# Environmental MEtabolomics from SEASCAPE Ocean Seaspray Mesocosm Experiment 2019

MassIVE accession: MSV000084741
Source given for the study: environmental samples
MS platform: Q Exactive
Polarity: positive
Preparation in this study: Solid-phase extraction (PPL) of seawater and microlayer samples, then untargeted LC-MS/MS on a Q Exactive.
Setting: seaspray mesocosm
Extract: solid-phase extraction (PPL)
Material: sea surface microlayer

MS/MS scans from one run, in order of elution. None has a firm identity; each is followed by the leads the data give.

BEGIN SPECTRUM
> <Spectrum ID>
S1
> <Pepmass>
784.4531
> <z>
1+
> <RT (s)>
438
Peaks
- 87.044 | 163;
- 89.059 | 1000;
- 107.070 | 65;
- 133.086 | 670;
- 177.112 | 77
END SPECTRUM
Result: Low-mass fragments fit 133.086 C6H13O3+, 107.070 C4H11O3+, 89.059 C4H9O2+, 87.044 C4H7O2+. Commonly read as 133.086 (polyethylene glycol unit), 89.059 (polyethylene glycol unit), though other structures fit.

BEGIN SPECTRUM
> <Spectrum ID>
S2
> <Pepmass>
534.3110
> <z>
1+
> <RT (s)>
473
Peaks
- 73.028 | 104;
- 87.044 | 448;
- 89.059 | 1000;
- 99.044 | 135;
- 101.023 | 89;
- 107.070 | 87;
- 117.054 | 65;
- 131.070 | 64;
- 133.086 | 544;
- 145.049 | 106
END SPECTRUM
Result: Low-mass fragments fit 133.086 C6H13O3+, 131.070 C6H11O3+, 117.054 C5H9O3+, 107.070 C4H11O3+, 101.023 C4H5O3+, 99.044 C5H7O2+, 89.059 C4H9O2+, 87.044 C4H7O2+, 73.028 C3H5O2+. Commonly read as 133.086 (polyethylene glycol unit), 89.059 (polyethylene glycol unit), though other structures fit.

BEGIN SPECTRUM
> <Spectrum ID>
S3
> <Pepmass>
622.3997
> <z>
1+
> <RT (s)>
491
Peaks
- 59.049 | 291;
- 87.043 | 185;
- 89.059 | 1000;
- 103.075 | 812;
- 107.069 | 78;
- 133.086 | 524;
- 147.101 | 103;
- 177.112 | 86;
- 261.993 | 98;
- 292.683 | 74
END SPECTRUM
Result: Tentatively COCCOCCOCCOCCOCCOCCOCCOCCOCCOCCOCCOCCOCCO (C27H56O14, [M+NH4]+). Class: Organooxygen compounds. Confidence 0.62.
Fragment ions: 177.112 C8H17O4+; 147.101 C7H15O3+; 133.086 C6H13O3+; 107.069 C4H11O3+; 103.075 C5H11O2+; 89.059 C4H9O2+; 87.043 C4H7O2+; 59.049 C3H7O+
Possible structures for C27H56O14 [M+NH4]+ (probability): 0.62 COCCOCCOCCOCCOCCOCCOCCOCCOCCOCCOCCOCCOCCO; 0.38 other

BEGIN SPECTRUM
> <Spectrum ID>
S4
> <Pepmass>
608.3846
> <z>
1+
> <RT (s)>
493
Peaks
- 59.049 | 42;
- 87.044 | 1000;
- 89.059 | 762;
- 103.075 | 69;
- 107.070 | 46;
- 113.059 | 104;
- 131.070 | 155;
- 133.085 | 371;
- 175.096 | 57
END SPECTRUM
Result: [M+NH4]+ of C26H54O14, probably HO-PEG13-OH, OCCOCCOCCOCCOCCOCCOCCOCCOCCOCCOCCOCCOCCO. Class: Organooxygen compounds. Confidence 0.77.
Fragment ions: 175.096 C8H15O4+; 133.085 C6H13O3+ (*CCOCCOCCO); 131.070 C6H11O3+; 113.059 C6H9O2+; 107.070 C4H11O3+ (*OCCOCCO); 103.075 C5H11O2+; 89.059 C4H9O2+ (*CCOCCO); 87.044 C4H7O2+; 59.049 C3H7O+
Possible structures for C26H54O14 [M+NH4]+ (probability): 0.77 HO-PEG13-OH, OCCOCCOCCOCCOCCOCCOCCOCCOCCOCCOCCOCCOCCO; 0.23 other

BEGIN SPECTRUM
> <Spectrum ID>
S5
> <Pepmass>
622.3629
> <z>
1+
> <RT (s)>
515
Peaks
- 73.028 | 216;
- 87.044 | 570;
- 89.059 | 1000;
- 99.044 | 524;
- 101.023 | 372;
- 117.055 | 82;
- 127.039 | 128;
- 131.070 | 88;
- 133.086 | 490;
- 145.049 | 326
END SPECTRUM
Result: Best ion formula, uncertain: C26H56NO15+. Another ion of the same compound would help confirm this. Confidence 0.84.
Fragment ions: 145.049 C6H9O4+; 133.086 C6H13O3+; 131.070 C6H11O3+; 127.039 C6H7O3+; 117.055 C5H9O3+; 101.023 C4H5O3+; 99.044 C5H7O2+; 89.059 C4H9O2+; 87.044 C4H7O2+; 73.028 C3H5O2+

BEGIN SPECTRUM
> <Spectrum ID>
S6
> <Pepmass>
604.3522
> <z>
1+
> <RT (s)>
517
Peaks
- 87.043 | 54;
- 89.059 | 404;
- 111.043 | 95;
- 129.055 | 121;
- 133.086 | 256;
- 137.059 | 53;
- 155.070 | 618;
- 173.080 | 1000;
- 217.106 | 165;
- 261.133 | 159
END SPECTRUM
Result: [M+NH4]+ of C26H50O14; a weak lead is O=C(O)CCCCC(=O)OCCOCCOCCOCCOCCOCCOCCOCCOCCOCCO or something close to it. Confidence 0.51.
Fragment ions: 261.133 C12H21O6+; 217.106 C10H17O5+; 173.080 C8H13O4+; 155.070 C8H11O3+; 137.059 C8H9O2+; 133.086 C6H13O3+; 129.055 C6H9O3+; 111.043 C6H7O2+; 89.059 C4H9O2+; 87.043 C4H7O2+
Possible structures for C26H50O14 [M+NH4]+ (probability): 0.43 O=C(O)CCCCC(=O)OCCOCCOCCOCCOCCOCCOCCOCCOCCOCCO; 0.57 other

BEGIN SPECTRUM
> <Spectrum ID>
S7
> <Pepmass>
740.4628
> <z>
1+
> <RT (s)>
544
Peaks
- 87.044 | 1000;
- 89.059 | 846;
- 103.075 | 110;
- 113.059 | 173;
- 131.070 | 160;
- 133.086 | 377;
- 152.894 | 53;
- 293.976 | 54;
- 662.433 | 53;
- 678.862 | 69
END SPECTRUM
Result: Tentatively HO-PEG16-OH, OCCOCCOCCOCCOCCOCCOCCOCCOCCOCCOCCOCCOCCOCCOCCOCCO (C32H66O17, [M+NH4]+). Confidence 0.57.
Fragment ions: 662.433 C30H64NO14+ (loss of C2H6O3); 133.086 C6H13O3+; 131.070 C6H11O3+; 113.059 C6H9O2+; 103.075 C5H11O2+; 89.059 C4H9O2+; 87.044 C4H7O2+
Possible structures for C32H66O17 [M+NH4]+ (probability): 0.57 HO-PEG16-OH, OCCOCCOCCOCCOCCOCCOCCOCCOCCOCCOCCOCCOCCOCCOCCOCCO; 0.05 CCOC(O)COCCOCCOCCOCCOCCOCCOCCOCCOCCOCCOCCOCCOCCOCCO; 0.38 other

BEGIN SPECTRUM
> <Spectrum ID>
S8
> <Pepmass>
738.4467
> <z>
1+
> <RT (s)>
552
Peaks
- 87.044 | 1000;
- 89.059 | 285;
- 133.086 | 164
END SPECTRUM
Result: Low-mass fragments fit 133.086 C6H13O3+, 89.059 C4H9O2+, 87.044 C4H7O2+. Commonly read as 133.086 (polyethylene glycol unit), 89.059 (polyethylene glycol unit), though other structures fit. Tentative formulas, best first: C32H68NO17+ 0.35.
